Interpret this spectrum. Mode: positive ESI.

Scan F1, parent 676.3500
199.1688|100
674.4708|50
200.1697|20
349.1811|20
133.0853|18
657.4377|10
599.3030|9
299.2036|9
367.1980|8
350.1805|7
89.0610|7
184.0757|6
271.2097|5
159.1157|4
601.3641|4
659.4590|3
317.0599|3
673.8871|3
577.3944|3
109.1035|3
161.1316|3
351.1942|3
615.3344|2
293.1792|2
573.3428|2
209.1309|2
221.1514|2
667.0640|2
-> Tentative composition C32H54NO14+. This ion alone may not settle the call. Confidence 0.64. RT 5.7 min.
Assigned peaks: 133.0853 C6H13O3+; 159.1157 C12H15+; 184.0757 C12H10NO+; 199.1688 C12H23O2+; 349.1811 C26H23N+•; 350.1805 C15H28NO8+; 599.3030 C30H47O12+

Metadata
Organism: Homo sapiens
Mass spectrometer: maXis impact HD
Extract: 90% ethanol-water
Method: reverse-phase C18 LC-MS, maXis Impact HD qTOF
Material: stool (fecal swab)
Dataset: American Gut Phase 1 - Metabolomics
Tags: human, stool, fecal, metabolome
